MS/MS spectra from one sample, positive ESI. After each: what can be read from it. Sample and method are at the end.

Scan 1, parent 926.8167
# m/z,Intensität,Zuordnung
269.2716,3.4,
287.2766,8.4,
603.6967,4.7,
605.6230,100.0,C41H81O2+
625.5958,21.5,
627.6133,20.3,
891.8773,3.0,
909.8627,53.0,
Best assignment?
Tentative composition C59H108NO6+. tR 28.1 min.

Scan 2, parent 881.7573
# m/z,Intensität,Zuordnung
577.6747,11.4,
599.6523,100.0,C43H83+
600.5997,12.4,
603.6447,7.3,C42H83O+
625.6395,71.9,
626.5854,8.6,
What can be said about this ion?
C55H102NaO6+; most likely C55H102O6 as [M+Na]+. No structure assigned. A better scan would help confirm this. Estimated probability 0.90. tR 28.2 min.

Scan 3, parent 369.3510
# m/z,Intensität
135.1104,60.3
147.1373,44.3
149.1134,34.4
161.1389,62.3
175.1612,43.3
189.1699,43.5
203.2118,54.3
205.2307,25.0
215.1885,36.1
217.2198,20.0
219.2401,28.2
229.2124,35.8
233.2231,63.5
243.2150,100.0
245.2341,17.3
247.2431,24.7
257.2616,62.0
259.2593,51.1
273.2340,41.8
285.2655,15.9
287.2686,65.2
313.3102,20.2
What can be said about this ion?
Tentative composition C27H45+. A better scan would help confirm this. Some main peaks are unassigned, so the spectrum may be mixed. tR 28.2 min.

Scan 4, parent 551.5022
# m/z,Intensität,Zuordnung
95.0854,52.1,C7H11+
97.1011,15.7,C7H13+
109.1013,37.8,C8H13+
111.1169,5.6,C8H15+
123.1170,21.7,C9H15+
125.1325,3.2,C9H17+
137.1328,11.7,C10H17+
151.1484,4.8,C11H19+
165.1643,2.5,C12H21+
211.2057,2.3,C14H27O+
221.2267,5.6,C16H29+
239.2375,26.3,C16H31O+
551.5048,100.0,precursor
What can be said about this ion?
Ion formula C35H67O4+; adduct and structure open. Class: Glycerolipids. Estimated probability 1.00. tR 28.3 min.

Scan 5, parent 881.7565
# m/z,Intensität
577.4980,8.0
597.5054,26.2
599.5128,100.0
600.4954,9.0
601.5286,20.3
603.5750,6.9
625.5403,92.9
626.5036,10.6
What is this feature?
Ion formula C55H102NaO6+; adduct and structure open. A better scan would help confirm this. tR 28.3 min.

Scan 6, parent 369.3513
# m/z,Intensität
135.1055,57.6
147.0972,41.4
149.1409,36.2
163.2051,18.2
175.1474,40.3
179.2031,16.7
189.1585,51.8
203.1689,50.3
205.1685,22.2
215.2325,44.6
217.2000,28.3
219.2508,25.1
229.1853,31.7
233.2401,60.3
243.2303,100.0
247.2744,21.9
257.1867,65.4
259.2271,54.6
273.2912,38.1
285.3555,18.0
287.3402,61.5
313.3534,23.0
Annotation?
Tentative composition C27H45+. A better scan would help confirm this. Some main peaks are unassigned, so the spectrum may be mixed. tR 28.4 min.

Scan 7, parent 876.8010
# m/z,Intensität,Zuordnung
575.6586,31.6,
577.5903,100.0,C39H77O2+
579.5933,41.5,
603.6091,70.3,C41H79O2+
605.6055,7.2,
859.8249,11.9,
Identity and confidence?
Tentative composition C55H106NO6+. A better scan would help confirm this. Estimated probability 0.82. tR 28.4 min.

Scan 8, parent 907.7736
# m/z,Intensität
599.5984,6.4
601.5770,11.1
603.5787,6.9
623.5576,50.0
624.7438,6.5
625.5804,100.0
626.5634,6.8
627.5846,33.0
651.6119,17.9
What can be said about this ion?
Ion formula C57H104NaO6+; adduct and structure open. A better scan would help confirm this. tR 28.5 min.

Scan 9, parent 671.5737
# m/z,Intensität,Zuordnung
135.1172,3.2,
147.1173,5.1,C11H15+
161.1329,5.5,C12H17+
303.2302,100.0,C18H32NaO2+
304.2336,17.2,
369.3526,15.9,C27H45+
370.3557,4.4,
671.5759,82.3,precursor
What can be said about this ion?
A weak lead: CE 18:2, C45H76O2, [M+Na]+. Estimated probability 0.57. tR 28.5 min.

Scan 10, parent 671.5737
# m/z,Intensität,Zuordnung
303.2697,100.0,C21H35O+
304.1751,7.8,
369.3551,3.4,
What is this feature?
A weak lead: CE 18:2, C45H76O2, [M+Na]+. A better scan would help confirm this. Estimated probability 0.54. tR 28.5 min.

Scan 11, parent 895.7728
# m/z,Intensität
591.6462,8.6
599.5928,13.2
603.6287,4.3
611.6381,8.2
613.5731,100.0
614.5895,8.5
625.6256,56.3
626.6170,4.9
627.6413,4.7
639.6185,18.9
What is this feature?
Ion formula C56H104NaO6+; adduct and structure open. A better scan would help confirm this. tR 28.5 min.

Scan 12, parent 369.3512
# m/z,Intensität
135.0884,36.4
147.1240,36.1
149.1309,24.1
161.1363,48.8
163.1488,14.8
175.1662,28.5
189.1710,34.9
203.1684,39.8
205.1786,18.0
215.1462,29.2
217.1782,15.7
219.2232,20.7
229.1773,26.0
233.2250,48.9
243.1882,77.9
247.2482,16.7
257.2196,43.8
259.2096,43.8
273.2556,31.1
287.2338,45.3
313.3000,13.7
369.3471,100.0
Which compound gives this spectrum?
Low-mass fragments fit 163.1488 C12H19+, 147.1240 C5H15N4O+. tR 28.5 min.

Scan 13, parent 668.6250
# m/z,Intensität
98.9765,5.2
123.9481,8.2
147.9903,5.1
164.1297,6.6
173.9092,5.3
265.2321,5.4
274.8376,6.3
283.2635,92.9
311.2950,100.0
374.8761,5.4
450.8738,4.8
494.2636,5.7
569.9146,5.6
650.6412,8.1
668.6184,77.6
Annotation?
A weak lead: CE 18:2, C45H76O2, [M+NH4]+. The selected precursor is its M+2 isotope peak. Estimated probability 0.67. tR 28.5 min.

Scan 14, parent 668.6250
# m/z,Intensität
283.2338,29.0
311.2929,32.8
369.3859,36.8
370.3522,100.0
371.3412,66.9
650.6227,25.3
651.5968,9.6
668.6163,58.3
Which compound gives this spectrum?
Tentative composition C45H80NO2+. The selected precursor is its M+2 isotope peak. tR 28.5 min.

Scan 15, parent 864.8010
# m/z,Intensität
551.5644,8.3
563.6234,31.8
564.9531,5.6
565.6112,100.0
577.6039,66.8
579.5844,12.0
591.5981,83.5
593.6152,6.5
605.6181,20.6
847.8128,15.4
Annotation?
Ion formula C54H106NO6+; adduct and structure open. A better scan would help confirm this. tR 28.5 min.

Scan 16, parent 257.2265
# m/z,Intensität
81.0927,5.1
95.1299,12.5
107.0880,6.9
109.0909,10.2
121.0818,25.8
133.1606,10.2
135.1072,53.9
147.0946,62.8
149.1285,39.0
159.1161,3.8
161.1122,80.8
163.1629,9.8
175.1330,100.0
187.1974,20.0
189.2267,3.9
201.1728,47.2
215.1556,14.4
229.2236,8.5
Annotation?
Ion formula C19H29+; adduct and structure open. A better scan would help confirm this. Some main peaks are unassigned, so the spectrum may be mixed. tR 28.6 min.

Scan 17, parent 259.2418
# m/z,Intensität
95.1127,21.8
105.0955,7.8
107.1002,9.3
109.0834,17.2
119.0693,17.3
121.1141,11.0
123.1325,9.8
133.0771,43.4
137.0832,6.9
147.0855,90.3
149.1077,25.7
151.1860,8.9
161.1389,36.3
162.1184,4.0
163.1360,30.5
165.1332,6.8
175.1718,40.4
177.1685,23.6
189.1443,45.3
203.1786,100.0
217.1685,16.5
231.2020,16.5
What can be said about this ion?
Tentative composition C19H31+. Some main peaks are unassigned, so the spectrum may be mixed. tR 28.6 min.

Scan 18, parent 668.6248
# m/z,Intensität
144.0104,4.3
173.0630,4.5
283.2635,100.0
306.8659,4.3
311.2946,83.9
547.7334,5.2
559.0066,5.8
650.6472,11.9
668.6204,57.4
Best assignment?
A weak lead: CE 18:2, C45H76O2, [M+NH4]+. The selected precursor is its M+2 isotope peak. Estimated probability 0.63. tR 28.7 min.

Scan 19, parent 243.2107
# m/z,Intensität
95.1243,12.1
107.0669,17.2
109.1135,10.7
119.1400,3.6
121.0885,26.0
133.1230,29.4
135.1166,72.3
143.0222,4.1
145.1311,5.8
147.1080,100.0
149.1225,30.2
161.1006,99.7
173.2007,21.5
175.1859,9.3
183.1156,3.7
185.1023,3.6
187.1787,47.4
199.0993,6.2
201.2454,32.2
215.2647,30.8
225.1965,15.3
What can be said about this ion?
Low-mass fragments fit 135.1166 C10H15+. tR 28.7 min.

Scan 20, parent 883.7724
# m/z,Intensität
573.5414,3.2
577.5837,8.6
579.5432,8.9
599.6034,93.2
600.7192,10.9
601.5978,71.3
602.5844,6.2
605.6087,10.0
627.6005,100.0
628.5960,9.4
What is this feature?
Ion formula C55H104NaO6+; adduct and structure open. A better scan would help confirm this. tR 28.8 min.

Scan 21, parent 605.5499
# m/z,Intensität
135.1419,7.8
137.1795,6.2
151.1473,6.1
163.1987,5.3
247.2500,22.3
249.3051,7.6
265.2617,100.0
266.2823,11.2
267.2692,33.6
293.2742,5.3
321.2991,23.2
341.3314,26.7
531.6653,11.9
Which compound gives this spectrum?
Ion formula C39H73O4+; adduct and structure open. A better scan would help confirm this. tR 28.8 min.

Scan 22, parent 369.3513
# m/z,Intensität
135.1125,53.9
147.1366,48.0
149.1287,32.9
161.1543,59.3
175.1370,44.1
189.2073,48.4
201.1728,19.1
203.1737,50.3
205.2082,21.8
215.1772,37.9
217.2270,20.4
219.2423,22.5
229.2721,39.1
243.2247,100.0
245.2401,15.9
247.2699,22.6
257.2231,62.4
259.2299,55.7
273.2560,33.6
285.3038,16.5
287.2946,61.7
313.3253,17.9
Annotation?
Tentative composition C27H45+. A better scan would help confirm this. Some main peaks are unassigned, so the spectrum may be mixed. tR 28.8 min.

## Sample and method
Sample origin: Homo sapiens
Mass spectrometer: LTQ Velos ETD
Clinical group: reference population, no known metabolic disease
Material: blood plasma
Method: LC-MS/MS lipidomics positive mode
Project: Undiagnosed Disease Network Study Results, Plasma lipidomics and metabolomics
